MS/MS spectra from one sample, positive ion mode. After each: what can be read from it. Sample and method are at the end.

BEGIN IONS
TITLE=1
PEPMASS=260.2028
92.8972 8
136.0773 8
141.0651 7
158.1024 7
161.8025 7
168.1832 7
171.1021 7
174.0906 7 C11H12NO+
174.1233 7
193.0742 7
220.0364 8
228.1402 10
229.1461 13
230.1491 23
244.1674 100 C16H22NO+
245.1726 45
246.1807 18
260.2026 61 C17H26NO+ (precursor)
END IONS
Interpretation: Ion formula probably C17H26NO+. This scan alone may not settle the call. Elutes at 407 s.

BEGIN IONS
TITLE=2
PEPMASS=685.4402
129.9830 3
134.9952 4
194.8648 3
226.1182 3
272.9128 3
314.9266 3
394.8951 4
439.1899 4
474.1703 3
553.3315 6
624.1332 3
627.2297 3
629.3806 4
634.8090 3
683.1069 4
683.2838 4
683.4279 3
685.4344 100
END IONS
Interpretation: The ion is C42H63NaO4P+. This ion alone may not settle the call. Elutes at 424 s.

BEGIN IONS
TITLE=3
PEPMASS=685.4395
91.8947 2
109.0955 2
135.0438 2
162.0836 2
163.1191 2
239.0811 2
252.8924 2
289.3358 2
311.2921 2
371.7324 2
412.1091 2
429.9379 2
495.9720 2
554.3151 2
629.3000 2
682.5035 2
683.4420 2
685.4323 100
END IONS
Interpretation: The ion is C42H63NaO4P+. This ion alone may not settle the call. Elutes at 429 s.

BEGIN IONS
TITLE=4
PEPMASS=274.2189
174.0930 5
174.1355 3
185.1092 2
217.1489 3
218.1465 2
229.1454 4
230.1540 6 C15H20NO+
231.1594 3
235.1223 2
242.1513 2
243.1621 7
244.1685 16 C16H22NO+
245.1749 6
249.1376 5
258.1849 100 C17H24NO+
259.1913 46
260.1966 8
274.2165 94 C18H28NO+ (precursor)
END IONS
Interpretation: C18H28NO+; most likely C18H27NO as [M+H]+. No structure assigned. This scan alone may not settle the call. Elutes at 422 s.
Chance of each structure for C18H27NO [M+H]+: 5,7-ditert-butyl-2-propan-2-yl-1,3-benzoxazole, CC(C)c1nc2cc(C(C)(C)C)cc(C(C)(C)C)c2o1: 25% | CC(C)(C)c1cc(C2=NCCC2)cc(C(C)(C)C)c1O (in silico): 12% | 4,7-ditert-butyl-5-propan-2-ylfuro[2,3-c]pyridine, CC(C)c1nc(C(C)(C)C)c2occc2c1C(C)(C)C: 3% | something else: 60%

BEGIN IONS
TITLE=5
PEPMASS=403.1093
228.0941 31
238.1058 30
253.1047 33
257.0962 35
270.1040 31
271.1111 69
282.0986 31
287.1035 31
298.0998 36
299.1033 56
302.1247 25
314.1300 73
315.1014 40
329.1284 29
330.1271 25
331.1273 30
345.1475 100 C23H21O3+
346.1489 41
END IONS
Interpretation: Tentatively Chlorotrianisene, COc1ccc(C(Cl)=C(c2ccc(OC)cc2)c2ccc(OC)cc2)cc1 (C23H21ClO3, [M+Na]+). Elutes at 389 s.
Chance of each structure for C23H21ClO3 [M+Na]+: Chlorotrianisene, COc1ccc(C(Cl)=C(c2ccc(OC)cc2)c2ccc(OC)cc2)cc1: 58% | COc1ccc(C(Cl)=C(c2ccccc2OC)c2ccccc2OC)cc1: 3% | something else: 39%

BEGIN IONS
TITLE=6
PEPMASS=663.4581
251.0466 20
307.1058 21 C16H20O4P+
327.0766 44
342.2936 14
363.1656 15
383.1411 98 C22H24O4P+
384.1414 28
439.2015 100 C26H32O4P+
440.2088 19
441.2025 28
461.2408 14
495.2648 65 C30H40O4P+
495.9741 15
496.2651 48
497.2697 25
551.3311 87 C34H48O4P+
552.3369 23
553.3321 22
END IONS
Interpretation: Ion formula probably C42H64O4P+. Elutes at 427 s.
Chance of each structure for C42H63O4P [M+H]+: Tris(2,4-di-tert-butylphenyl)phosphate, CC(C)(C)c1ccc(OP(=O)(Oc2ccc(C(C)(C)C)cc2C(C)(C)C)Oc2ccc(C(C)(C)C)cc2C(C)(C)C)c(C(C)(C)C)c1: 43% | something else: 57%

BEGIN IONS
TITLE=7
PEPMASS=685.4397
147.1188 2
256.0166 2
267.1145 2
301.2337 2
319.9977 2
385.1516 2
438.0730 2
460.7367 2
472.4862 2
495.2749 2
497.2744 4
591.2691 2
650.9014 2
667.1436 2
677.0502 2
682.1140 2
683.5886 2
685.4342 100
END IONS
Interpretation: The ion is C42H63NaO4P+. This ion alone may not settle the call. Elutes at 431 s.

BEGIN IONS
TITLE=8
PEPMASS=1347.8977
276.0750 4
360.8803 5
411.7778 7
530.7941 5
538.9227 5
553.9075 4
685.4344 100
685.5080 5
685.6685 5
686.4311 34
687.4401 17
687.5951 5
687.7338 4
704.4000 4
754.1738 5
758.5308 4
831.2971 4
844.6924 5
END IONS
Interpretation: Ion formula probably C84H126NaO8P2+. This ion alone may not settle the call. Much of the strong signal is not assigned to this ion. Elutes at 430 s.

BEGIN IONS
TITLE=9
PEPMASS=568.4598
92.1276 16
102.0924 24 C5H12NO+
123.1174 23 C9H15+
127.8858 15
128.1132 19
261.0437 14
267.0395 14
267.1469 16
309.2043 17 C18H29O4+
311.2917 62 C20H39O2+
312.2962 24
320.9274 13
368.3492 100 C23H46NO2+
369.3564 48
370.3630 16 C23H48NO2+
438.9021 15
553.5468 13
566.4384 16
END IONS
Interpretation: C33H62NO6+; most likely C33H61NO6 as [M+H]+. No structure assigned. This scan alone may not settle the call. Elutes at 392 s.
Chance of each structure for C33H61NO6 [M+H]+: CCCCCCCCCCCCCCCCCC(=O)OCCN1C(C)(C)CC(OC(=O)CCC(=O)O)CC1(C)C (in silico): 18% | something else: 82%

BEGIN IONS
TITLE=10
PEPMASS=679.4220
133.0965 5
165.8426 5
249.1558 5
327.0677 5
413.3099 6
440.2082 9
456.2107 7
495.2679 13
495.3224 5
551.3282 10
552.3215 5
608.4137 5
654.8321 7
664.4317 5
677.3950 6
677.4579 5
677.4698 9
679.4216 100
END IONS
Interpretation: Ion formula probably C39H60NaO8+. This ion alone may not settle the call. Elutes at 418 s.

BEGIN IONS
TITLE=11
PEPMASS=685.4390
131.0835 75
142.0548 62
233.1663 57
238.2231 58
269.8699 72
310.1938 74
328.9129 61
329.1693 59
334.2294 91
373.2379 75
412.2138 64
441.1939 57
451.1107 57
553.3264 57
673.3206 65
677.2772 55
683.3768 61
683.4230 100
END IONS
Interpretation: The ion is C42H63NaO4P+. This ion alone may not settle the call. Elutes at 413 s.

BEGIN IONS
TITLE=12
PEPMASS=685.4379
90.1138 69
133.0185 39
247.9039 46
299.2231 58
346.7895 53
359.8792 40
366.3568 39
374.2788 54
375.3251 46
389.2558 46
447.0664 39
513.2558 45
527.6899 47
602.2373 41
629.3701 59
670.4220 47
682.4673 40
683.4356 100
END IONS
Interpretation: The ion is C42H63NaO4P+. This ion alone may not settle the call. Elutes at 408 s.

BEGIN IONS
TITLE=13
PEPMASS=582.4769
102.0970 16
109.0976 11
115.0408 14
123.1182 20 C9H15+
133.0552 12
180.9050 10
255.1808 9
259.0828 9
311.2907 47 C20H39O2+
312.3030 14
313.2935 15
368.1533 9
368.3520 100 C23H46NO2+
369.3558 36
370.3561 10
394.3611 27
498.2885 9
582.4745 13 C34H64NO6+ (precursor)
END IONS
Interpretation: Ion formula probably C34H64NO6+. This scan alone may not settle the call. Elutes at 407 s.

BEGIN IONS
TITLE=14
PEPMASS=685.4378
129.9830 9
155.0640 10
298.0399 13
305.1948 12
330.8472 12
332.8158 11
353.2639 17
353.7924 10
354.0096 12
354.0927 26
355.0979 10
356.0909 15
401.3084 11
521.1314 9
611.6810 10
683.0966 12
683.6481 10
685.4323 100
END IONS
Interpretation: The ion is C42H63NaO4P+. This ion alone may not settle the call. Elutes at 416 s.

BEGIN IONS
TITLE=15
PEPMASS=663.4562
184.8913 39
211.1123 25 C15H15O+
230.1371 23
327.0803 27
340.0912 22
363.1846 28
383.1407 49 C22H24O4P+
383.3253 20 C27H43O+
439.2012 92 C26H32O4P+
440.2120 35
495.2644 100 C30H40O4P+
496.2618 33
551.3215 26 C34H48O4P+
552.3292 31
623.5163 22
659.8834 22
661.4232 28
663.4648 22
END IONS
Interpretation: Likely Tris(2,4-di-tert-butylphenyl)phosphate, CC(C)(C)c1ccc(OP(=O)(Oc2ccc(C(C)(C)C)cc2C(C)(C)C)Oc2ccc(C(C)(C)C)cc2C(C)(C)C)c(C(C)(C)C)c1 (C42H63O4P, [M+H]+). Class: Organic phosphoric acids and derivatives. This scan alone may not settle the call. Elutes at 413 s.
Chance of each structure for C42H63O4P [M+H]+: Tris(2,4-di-tert-butylphenyl)phosphate, CC(C)(C)c1ccc(OP(=O)(Oc2ccc(C(C)(C)C)cc2C(C)(C)C)Oc2ccc(C(C)(C)C)cc2C(C)(C)C)c(C(C)(C)C)c1: 76% | tris(3,5-ditert-butylphenyl) phosphate, CC(C)(C)c1cc(OP(=O)(Oc2cc(C(C)(C)C)cc(C(C)(C)C)c2)Oc2cc(C(C)(C)C)cc(C(C)(C)C)c2)cc(C(C)(C)C)c1: 3% | something else: 21%

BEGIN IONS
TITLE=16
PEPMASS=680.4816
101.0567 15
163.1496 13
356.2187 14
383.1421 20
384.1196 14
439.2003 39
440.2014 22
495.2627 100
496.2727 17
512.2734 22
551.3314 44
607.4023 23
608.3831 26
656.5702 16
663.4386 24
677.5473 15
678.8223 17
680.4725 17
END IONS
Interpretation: Ion formula probably C42H67NO4P+. This scan alone may not settle the call. Elutes at 427 s.

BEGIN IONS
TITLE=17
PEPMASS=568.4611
95.0885 3
102.0927 11 C5H12NO+
123.1171 16 C9H15+
124.1176 4
129.1131 3
199.1781 2
311.2945 50 C20H39O2+
312.2985 10
313.3066 5 C20H41O2+
328.3232 4 C20H42NO2+
361.8034 2
368.3524 100 C23H46NO2+
369.3563 25
370.3535 3
371.3691 3
394.3685 5 C25H48NO2+
395.3667 6
568.4587 7 C33H62NO6+ (precursor)
END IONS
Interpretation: C33H62NO6+; most likely C33H61NO6 as [M+H]+. No structure assigned. Elutes at 390 s.
Chance of each structure for C33H61NO6 [M+H]+: CCCCCCCCCCCCCCCCCC(=O)OCCN1C(C)(C)CC(OC(=O)CCC(=O)O)CC1(C)C (in silico): 22% | something else: 78%

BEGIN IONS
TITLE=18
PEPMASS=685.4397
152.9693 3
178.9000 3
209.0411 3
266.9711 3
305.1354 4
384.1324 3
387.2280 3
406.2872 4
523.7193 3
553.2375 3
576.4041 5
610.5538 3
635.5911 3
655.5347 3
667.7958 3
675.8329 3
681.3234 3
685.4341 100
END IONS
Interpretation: The ion is C42H63NaO4P+. This ion alone may not settle the call. Elutes at 421 s.

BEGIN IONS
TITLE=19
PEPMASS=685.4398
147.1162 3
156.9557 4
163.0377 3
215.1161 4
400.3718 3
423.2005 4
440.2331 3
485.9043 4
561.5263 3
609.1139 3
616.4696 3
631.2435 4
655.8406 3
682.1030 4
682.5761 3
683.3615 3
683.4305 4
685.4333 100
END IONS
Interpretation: The ion is C42H63NaO4P+. This ion alone may not settle the call. Elutes at 422 s.

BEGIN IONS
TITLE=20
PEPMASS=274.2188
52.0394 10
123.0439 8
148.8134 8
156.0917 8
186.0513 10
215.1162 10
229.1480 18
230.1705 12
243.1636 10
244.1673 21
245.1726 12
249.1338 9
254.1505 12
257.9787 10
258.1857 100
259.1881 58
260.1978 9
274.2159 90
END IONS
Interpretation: The ion is C18H28NO+. This scan alone may not settle the call. Elutes at 424 s.

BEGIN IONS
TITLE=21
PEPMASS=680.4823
113.0557 19
206.9746 17
384.1496 17
403.2884 18
439.1979 38 C26H32O4P+
440.2085 24
441.2084 17
472.6980 16
495.2670 100 C30H40O4P+
496.2665 40
551.3271 39 C34H48O4P+
552.3396 37
595.2974 17
607.3834 52 C38H56O4P+
641.4406 16
663.4567 54 C42H64O4P+
664.4332 25
680.4722 17 C42H67NO4P+ (precursor)
END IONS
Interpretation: Tentatively Tris(2,4-di-tert-butylphenyl)phosphate, CC(C)(C)c1ccc(OP(=O)(Oc2ccc(C(C)(C)C)cc2C(C)(C)C)Oc2ccc(C(C)(C)C)cc2C(C)(C)C)c(C(C)(C)C)c1 (C42H63O4P, [M+NH4]+). Elutes at 429 s.
Chance of each structure for C42H63O4P [M+NH4]+: Tris(2,4-di-tert-butylphenyl)phosphate, CC(C)(C)c1ccc(OP(=O)(Oc2ccc(C(C)(C)C)cc2C(C)(C)C)Oc2ccc(C(C)(C)C)cc2C(C)(C)C)c(C(C)(C)C)c1: 52% | something else: 48%

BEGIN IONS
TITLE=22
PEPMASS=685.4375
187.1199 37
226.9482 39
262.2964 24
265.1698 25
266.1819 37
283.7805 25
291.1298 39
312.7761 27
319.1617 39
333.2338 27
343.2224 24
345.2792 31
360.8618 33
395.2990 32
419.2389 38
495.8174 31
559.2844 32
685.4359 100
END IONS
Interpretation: The ion is C42H63NaO4P+. This ion alone may not settle the call. Elutes at 401 s.

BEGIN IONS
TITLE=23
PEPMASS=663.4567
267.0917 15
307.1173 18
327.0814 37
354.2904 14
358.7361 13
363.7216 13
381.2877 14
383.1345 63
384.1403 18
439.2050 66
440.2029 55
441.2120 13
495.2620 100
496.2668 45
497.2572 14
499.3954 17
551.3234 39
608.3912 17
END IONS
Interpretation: The ion is C42H64O4P+. Elutes at 428 s.

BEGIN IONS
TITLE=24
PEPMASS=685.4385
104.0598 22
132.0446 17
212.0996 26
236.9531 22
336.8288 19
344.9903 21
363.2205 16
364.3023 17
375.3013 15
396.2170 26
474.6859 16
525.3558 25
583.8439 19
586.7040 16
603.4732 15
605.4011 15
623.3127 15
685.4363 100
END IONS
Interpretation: The ion is C42H63NaO4P+. This ion alone may not settle the call. Elutes at 406 s.

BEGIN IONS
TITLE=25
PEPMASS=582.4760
101.0307 6
102.0920 21 C5H12NO+
103.0923 7
115.0396 13 C5H7O3+
121.0935 5
123.1166 22 C9H15+
124.1204 7
128.1074 8 C7H14NO+
131.0358 5
295.7252 5
311.2942 87 C20H39O2+
312.3007 21
314.3230 5
368.3511 100 C23H46NO2+
369.3548 35
370.3570 6
394.3672 5 C25H48NO2+
395.3716 5
END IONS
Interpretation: Ion formula probably C34H64NO6+. This scan alone may not settle the call. Elutes at 408 s.

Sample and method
Mass spectrometer: maXis
Extract: methanol
Run type: standard
Dose: 10 µM
Study: NIH Pharmacologically Active Library
Accession: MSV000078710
